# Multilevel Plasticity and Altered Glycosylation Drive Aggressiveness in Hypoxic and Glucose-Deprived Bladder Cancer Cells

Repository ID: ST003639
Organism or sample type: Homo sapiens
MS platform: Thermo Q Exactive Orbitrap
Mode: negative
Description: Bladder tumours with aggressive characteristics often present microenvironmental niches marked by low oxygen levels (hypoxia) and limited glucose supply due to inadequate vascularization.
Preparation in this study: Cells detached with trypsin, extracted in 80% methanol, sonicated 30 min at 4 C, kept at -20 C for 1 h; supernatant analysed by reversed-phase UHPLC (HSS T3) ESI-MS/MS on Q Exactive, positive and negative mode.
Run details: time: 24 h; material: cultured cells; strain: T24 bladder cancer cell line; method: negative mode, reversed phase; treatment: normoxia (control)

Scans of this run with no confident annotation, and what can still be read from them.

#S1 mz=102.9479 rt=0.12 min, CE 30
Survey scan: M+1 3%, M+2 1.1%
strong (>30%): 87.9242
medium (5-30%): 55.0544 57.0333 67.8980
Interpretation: Likely inorganic or metal-containing ion.

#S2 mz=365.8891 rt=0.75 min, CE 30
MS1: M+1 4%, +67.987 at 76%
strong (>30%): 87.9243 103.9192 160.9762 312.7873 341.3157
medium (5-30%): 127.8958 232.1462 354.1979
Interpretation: Likely inorganic or metal-containing ion.

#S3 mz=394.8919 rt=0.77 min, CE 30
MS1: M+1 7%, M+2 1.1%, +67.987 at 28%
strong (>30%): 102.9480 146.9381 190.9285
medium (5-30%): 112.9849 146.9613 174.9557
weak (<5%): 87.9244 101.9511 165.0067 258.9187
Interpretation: Likely inorganic or metal-containing ion.

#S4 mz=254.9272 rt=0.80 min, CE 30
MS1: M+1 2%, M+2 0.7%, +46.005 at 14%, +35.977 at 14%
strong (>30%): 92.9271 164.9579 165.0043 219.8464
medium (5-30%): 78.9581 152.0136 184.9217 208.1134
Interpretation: Likely inorganic or metal-containing ion.

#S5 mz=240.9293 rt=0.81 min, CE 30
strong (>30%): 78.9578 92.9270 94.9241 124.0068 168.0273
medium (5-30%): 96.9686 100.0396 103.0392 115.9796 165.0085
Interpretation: Formula: undetermined. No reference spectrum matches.

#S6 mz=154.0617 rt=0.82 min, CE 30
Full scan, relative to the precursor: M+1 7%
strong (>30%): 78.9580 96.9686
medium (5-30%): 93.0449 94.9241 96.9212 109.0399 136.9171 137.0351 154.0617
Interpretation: The ion is C6H8N3O2-. Much of the strong signal is not assigned to this ion.

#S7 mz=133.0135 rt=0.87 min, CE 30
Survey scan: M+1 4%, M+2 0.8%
strong (>30%): 71.0127 [C3H3O2- (CH2O3 lost)] 96.9686 115.0028 [C4H3O4- (H2O lost)]
medium (5-30%): 72.9920 [C2HO3- (C2H4O2 lost)] 78.9579 89.0234 [C3H5O3- (CO2 lost)] 133.0136 [C4H5O5- precursor]
weak (<5%): 87.0076
Interpretation: [M-H]- of C4H6O5; a weak lead is Malic acid, O=C(O)CC(O)C(=O)O or something close to it.
Chance of each structure for C4H6O5 [M-H]-: Malic acid, O=C(O)CC(O)C(=O)O 0.32; 2,4,4-trihydroxybut-3-enoic acid, O=C(O)C(O)C=C(O)O 0.04; none of these 0.64

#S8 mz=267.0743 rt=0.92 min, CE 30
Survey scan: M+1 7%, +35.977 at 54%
strong (>30%): 92.9270 135.0306 [C5H3N4O-]
medium (5-30%): 170.8934 228.8520 267.0747 [C10H11N4O5- precursor]
weak (<5%): 87.0078 146.8660 150.8865 165.0076 230.8498
Interpretation: [M-H]- of C10H12N4O5; a weak lead is Inosine, O=c1nc[nH]c2c1ncn2C1OC(CO)C(O)C1O or something close to it.
Chance of each structure for C10H12N4O5 [M-H]-: Inosine, O=c1nc[nH]c2c1ncn2C1OC(CO)C(O)C1O 0.25; O=C1N=CN=C2C1C=NN2C1OC(CO)C(O)C1O 0.07; 2-(hydroxymethyl)-5-(7H-purin-6-yloxy)oxolane-3,4-diol, OCC1OC(Oc2ncnc3nc[nH]c23)C(O)C1O 0.04; 2-(hydroxymethyl)-5-(2-hydroxypurin-9-yl)oxolane-3,4-diol, O=c1nc2c(c[nH]1)ncn2C1OC(CO)C(O)C1O 0.04; 2-(6-hydroxypurin-9-yl)oxane-3,4,5-triol, Oc1ncnc2c1ncn2C1OCC(O)C(O)C1O 0.04; none of these 0.56

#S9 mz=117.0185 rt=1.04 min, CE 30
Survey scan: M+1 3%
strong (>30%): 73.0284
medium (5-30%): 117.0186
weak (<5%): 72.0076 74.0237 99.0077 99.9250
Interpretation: Precursor loses CO2 to 73.0284. Formula: undetermined. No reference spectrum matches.

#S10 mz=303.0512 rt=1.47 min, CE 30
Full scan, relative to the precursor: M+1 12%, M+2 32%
strong (>30%): 135.0306 [C5H3N4O-] 267.0744
medium (5-30%): 110.0238 [C5H4NO2-] 128.0347 [C5H6NO3-] 165.0304 [C7H5N2O3-]
weak (<5%): 96.0084 [C4H2NO2-] 108.0264 128.8771 173.1867 211.1508
Interpretation: [M+Cl]- of C10H12N4O5; best candidate, uncertain: Inosine, O=c1nc[nH]c2c1ncn2C1OC(CO)C(O)C1O.
Chance of each structure for C10H12N4O5 [M+Cl]-: Inosine, O=c1nc[nH]c2c1ncn2C1OC(CO)C(O)C1O 0.57; none of these 0.43

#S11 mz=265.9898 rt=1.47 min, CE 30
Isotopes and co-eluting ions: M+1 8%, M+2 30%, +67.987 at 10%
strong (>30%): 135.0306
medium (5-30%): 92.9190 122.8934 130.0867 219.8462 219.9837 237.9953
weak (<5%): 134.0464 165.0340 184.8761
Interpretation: Formula: undetermined. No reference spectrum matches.

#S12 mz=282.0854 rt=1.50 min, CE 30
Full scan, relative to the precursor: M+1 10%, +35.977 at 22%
strong (>30%): 150.0416 [C5H4N5O-]
medium (5-30%): 103.9193 133.0149 282.0866
weak (<5%): 78.9580 94.8601 108.0194 122.8931 165.0053 165.0349
Interpretation: [M-H]- of C10H13N5O5, probably Guanosine, Nc1nc2c(ncn2C2OC(CO)C(O)C2O)c(=O)[nH]1. Class: Purine nucleosides.
Chance of each structure for C10H13N5O5 [M-H]-: Guanosine, Nc1nc2c(ncn2C2OC(CO)C(O)C2O)c(=O)[nH]1 0.81; none of these 0.19

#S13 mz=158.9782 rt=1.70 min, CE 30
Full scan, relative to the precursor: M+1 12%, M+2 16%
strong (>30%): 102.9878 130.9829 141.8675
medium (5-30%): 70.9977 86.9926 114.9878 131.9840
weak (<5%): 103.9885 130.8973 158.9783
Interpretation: Probably not a sample metabolite as such: magnesium adduct ion, MgC3H3O6-. This scan alone may not settle the call.

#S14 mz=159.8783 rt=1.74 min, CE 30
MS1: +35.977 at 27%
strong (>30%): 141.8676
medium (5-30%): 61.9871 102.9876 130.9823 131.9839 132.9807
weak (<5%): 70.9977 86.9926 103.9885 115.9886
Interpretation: Likely inorganic or metal-containing ion.

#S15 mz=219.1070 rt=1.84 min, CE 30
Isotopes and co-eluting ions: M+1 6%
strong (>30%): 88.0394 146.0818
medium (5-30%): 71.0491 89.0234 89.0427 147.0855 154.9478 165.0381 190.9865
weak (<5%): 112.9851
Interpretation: [M-H]- of C9H17NO5, probably pantothenic acid, CC(C)(CO)C(O)C(=O)NCCC(=O)O. What was isolated is the M+1 isotope of that ion.

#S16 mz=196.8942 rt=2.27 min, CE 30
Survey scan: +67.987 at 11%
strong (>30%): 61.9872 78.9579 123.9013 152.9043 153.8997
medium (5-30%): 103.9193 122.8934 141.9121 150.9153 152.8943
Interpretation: Likely inorganic or metal-containing ion.

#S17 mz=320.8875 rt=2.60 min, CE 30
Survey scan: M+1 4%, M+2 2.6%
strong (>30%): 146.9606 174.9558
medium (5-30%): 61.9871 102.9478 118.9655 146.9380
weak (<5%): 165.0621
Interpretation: Likely inorganic or metal-containing ion.

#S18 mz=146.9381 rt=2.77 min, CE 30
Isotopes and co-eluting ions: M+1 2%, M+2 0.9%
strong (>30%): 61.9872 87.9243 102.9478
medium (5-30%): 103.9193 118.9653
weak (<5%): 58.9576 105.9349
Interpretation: Likely inorganic or metal-containing ion.

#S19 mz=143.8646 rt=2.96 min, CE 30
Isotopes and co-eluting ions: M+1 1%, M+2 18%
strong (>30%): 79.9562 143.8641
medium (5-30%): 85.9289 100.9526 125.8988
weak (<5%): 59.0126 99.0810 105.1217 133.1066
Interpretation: Likely inorganic or metal-containing ion.

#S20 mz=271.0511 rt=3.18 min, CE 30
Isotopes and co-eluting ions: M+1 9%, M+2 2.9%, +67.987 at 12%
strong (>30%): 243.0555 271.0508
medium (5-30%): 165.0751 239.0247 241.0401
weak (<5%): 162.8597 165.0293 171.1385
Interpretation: Tentative formulas, best first: C9H11N4O4S- 0.86. If right, neutral C9H12N4O4S, [M-H]-. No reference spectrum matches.

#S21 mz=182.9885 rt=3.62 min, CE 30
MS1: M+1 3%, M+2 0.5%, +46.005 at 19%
strong (>30%): 68.9946 [CF3-] 112.9847 [C2F3O2- (CHF3 lost)]
Interpretation: Best ion formula, uncertain: C3HF6O2-.

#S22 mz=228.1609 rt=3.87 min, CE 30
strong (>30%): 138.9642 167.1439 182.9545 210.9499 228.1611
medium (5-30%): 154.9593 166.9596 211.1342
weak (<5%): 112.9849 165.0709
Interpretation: Ion C12H22NO3-, likely [M-H]- of C12H23NO3; structure open. Much of the strong signal is not assigned to this ion. The spectrum may be mixed.

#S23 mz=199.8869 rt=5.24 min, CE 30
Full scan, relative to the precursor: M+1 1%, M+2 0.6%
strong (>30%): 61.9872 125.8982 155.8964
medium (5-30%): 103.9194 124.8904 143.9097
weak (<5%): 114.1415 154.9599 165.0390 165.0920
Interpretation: Likely inorganic or metal-containing ion.

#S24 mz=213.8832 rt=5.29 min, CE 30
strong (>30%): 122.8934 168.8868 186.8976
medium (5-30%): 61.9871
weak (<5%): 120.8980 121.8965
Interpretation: Likely inorganic or metal-containing ion.

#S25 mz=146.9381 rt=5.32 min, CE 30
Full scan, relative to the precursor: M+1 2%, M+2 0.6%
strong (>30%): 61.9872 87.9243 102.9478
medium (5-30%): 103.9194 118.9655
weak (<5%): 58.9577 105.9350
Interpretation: Likely inorganic or metal-containing ion.

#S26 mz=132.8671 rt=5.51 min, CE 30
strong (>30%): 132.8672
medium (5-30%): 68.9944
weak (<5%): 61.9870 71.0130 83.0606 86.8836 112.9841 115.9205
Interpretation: Formula: undetermined. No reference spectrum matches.

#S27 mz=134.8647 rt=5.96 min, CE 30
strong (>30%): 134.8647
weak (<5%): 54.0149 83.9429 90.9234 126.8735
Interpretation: Likely inorganic or metal-containing ion.

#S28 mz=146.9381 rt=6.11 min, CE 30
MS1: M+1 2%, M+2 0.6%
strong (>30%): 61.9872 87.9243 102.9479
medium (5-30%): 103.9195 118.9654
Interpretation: Likely inorganic or metal-containing ion.

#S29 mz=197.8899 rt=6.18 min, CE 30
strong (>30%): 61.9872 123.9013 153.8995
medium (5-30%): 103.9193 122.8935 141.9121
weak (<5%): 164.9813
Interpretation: Likely inorganic or metal-containing ion.

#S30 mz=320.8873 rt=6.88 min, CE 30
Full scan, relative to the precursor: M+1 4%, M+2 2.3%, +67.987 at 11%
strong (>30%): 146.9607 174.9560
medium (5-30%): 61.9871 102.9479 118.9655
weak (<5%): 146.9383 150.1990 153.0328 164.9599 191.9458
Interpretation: Likely inorganic or metal-containing ion.

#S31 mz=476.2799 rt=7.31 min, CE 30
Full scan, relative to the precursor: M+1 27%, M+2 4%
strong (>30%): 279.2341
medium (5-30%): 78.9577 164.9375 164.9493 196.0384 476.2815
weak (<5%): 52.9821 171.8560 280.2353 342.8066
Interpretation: The ion is C23H43NO7P-. This scan alone may not settle the call.

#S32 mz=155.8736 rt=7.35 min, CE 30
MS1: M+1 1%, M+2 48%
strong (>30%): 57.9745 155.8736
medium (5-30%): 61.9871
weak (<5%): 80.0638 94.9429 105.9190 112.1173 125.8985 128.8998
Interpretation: Likely inorganic or metal-containing ion.

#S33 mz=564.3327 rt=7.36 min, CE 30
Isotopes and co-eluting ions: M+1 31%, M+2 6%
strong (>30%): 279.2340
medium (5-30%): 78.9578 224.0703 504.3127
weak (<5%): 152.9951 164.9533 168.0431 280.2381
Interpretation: The ion is C27H51NO9P-. This scan alone may not settle the call.

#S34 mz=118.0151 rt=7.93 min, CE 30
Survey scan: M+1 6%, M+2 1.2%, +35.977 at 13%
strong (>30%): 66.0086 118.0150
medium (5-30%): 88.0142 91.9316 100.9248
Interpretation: Best ion formula, uncertain: C3H4NO4-.
